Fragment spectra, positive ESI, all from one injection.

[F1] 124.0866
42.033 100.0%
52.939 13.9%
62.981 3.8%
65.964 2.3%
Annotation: C6H10N3+; most likely C6H9N3 as [M+H]+. No structure assigned. Eluted at 526 s.
Peak formulas, by exact mass: 42.033 C2H4N+
Possible structures for C6H9N3 [M+H]+ (probability): benzene-1,3,5-triamine, Nc1cc(N)cc(N)c1, p=0.34 | 3,3'-Iminobispropanenitrile, N#CCCNCCC#N, p=0.09 | benzene-1,2,4-triamine, Nc1ccc(N)c(N)c1, p=0.06 | 2-amino-4,6-dimethylpyrimidine, Cc1cc(C)nc(N)n1, p=0.04 | other, p=0.47

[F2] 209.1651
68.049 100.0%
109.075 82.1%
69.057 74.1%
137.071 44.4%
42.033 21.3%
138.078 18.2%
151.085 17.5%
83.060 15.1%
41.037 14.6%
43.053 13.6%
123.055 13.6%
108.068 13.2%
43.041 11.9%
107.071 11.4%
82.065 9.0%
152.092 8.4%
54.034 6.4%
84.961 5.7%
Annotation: C12H21N2O+; most likely C12H20N2O as [M+H]+. No structure assigned. Eluted at 504 s.
Peak formulas, by exact mass: 138.078 C7H10N2O+• | 137.071 C7H9N2O+ | 123.055 C6H7N2O+ | 109.075 C6H9N2+ | 108.068 C6H8N2+• | 83.060 C4H7N2+ | 82.065 C5H8N+ | 68.049 C4H6N+ | 54.034 C3H4N+ | 43.053 C3H7+ | 42.033 C2H4N+

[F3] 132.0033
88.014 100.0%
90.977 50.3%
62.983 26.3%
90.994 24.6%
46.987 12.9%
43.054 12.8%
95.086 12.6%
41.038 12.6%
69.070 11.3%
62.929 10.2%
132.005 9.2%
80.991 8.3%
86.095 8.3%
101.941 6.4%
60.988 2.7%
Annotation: Likely inorganic or metal-containing ion. A better scan would help confirm this. Eluted at 509 s.

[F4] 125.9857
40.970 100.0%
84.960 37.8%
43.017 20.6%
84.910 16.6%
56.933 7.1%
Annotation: Likely inorganic or metal-containing ion. Eluted at 506 s.

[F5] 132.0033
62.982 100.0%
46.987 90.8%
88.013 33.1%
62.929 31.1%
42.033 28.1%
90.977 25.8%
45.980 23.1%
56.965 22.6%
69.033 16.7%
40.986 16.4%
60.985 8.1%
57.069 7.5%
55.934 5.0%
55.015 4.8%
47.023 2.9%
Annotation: Likely inorganic or metal-containing ion. Eluted at 512 s.

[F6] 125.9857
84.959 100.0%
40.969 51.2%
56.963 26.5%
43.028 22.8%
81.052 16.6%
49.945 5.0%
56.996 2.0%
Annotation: Likely inorganic or metal-containing ion. Eluted at 509 s.

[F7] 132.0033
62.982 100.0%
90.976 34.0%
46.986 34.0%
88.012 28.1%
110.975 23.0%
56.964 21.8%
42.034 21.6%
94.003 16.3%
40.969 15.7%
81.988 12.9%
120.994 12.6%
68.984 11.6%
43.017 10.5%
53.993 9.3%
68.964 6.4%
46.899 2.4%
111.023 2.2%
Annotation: Likely inorganic or metal-containing ion. Eluted at 521 s.

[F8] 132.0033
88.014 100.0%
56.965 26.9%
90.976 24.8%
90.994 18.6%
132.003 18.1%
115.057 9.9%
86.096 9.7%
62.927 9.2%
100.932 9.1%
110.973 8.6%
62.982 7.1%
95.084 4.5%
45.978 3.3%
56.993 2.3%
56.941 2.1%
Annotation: Likely inorganic or metal-containing ion. A better scan would help confirm this. Eluted at 521 s.

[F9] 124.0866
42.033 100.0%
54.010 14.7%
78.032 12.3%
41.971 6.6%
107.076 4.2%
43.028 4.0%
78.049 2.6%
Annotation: The ion is C6H10N3+. A better scan would help confirm this. Eluted at 506 s.

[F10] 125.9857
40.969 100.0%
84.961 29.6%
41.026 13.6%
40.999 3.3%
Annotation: Likely inorganic or metal-containing ion. Eluted at 512 s.

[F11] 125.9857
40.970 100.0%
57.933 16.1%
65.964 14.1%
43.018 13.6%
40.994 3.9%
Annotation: Likely inorganic or metal-containing ion. Eluted at 510 s.

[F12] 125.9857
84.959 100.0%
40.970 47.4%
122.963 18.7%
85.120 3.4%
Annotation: Likely inorganic or metal-containing ion. Eluted at 503 s.

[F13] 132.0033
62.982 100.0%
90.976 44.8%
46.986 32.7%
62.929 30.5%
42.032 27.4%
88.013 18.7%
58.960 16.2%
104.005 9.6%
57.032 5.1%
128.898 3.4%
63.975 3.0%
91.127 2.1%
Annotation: Likely inorganic or metal-containing ion. Eluted at 509 s.

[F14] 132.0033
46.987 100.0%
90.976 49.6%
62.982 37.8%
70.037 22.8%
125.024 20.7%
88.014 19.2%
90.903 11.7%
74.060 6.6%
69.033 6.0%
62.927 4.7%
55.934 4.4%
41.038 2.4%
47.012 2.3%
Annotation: Likely inorganic or metal-containing ion. Eluted at 516 s.

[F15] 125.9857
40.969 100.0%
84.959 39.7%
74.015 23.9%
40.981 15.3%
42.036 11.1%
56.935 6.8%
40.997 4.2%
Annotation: Likely inorganic or metal-containing ion. Eluted at 520 s.

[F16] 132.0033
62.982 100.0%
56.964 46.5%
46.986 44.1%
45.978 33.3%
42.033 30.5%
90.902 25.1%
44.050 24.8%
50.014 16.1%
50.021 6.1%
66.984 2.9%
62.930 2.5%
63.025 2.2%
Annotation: Likely inorganic or metal-containing ion. Eluted at 521 s.

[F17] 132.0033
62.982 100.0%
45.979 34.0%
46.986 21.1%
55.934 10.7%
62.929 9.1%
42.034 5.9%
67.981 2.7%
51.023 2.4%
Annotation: Likely inorganic or metal-containing ion. Eluted at 509 s.

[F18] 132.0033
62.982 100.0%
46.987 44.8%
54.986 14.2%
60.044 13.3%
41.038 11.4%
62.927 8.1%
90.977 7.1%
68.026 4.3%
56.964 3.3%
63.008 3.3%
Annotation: Likely inorganic or metal-containing ion. A better scan would help confirm this. Eluted at 524 s.

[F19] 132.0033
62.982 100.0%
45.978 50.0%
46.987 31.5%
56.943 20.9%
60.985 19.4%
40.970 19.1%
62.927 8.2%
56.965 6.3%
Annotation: Likely inorganic or metal-containing ion. Eluted at 512 s.

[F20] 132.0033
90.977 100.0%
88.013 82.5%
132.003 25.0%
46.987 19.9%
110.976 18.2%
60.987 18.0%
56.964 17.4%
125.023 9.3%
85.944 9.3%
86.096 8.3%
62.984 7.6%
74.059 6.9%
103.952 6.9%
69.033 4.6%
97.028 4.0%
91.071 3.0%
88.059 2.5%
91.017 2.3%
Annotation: Likely inorganic or metal-containing ion. A better scan would help confirm this. Eluted at 516 s.

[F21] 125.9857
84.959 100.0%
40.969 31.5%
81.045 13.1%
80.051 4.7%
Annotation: Likely inorganic or metal-containing ion. Eluted at 502 s.

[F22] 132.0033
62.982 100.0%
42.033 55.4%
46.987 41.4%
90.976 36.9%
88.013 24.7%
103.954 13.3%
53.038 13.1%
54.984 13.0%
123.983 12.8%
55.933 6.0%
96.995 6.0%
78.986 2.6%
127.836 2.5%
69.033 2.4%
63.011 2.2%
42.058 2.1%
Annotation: Likely inorganic or metal-containing ion. Eluted at 505 s.

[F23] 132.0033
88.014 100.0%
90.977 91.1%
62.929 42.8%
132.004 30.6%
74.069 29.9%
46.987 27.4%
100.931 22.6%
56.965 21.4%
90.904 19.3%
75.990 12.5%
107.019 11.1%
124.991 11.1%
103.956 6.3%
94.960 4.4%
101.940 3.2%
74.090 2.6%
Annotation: Likely inorganic or metal-containing ion. A better scan would help confirm this. Eluted at 524 s.

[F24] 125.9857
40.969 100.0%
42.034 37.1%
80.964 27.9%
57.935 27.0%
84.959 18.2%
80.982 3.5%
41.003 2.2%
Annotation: Likely inorganic or metal-containing ion. A better scan would help confirm this. Eluted at 525 s.

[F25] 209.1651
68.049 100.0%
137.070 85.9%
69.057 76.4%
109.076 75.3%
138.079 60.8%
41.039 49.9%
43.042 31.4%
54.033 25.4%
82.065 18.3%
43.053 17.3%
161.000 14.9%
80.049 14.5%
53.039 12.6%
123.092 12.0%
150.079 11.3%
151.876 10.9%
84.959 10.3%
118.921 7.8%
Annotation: C12H21N2O+; most likely C12H20N2O as [M+H]+. No structure assigned. Eluted at 507 s.
Peak formulas, by exact mass: 138.079 C7H10N2O+• | 137.070 C7H9N2O+ | 123.092 C7H11N2+ | 109.076 C6H9N2+ | 82.065 C5H8N+ | 80.049 C5H6N+ | 68.049 C4H6N+ | 54.033 C3H4N+ | 53.039 C4H5+ | 41.039 C3H5+

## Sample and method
Species: Aspergillus section Flavi
Mass spectrometer: Agilent Quadrupole Time-of-Flight LC/MS
Study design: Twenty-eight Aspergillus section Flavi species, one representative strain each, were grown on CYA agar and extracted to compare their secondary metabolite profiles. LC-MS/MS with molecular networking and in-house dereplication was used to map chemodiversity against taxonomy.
Material: agar culture plugs
Extract: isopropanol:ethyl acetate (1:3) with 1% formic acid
Medium: Czapek yeast agar (CYA)
Time: 7 days
Project: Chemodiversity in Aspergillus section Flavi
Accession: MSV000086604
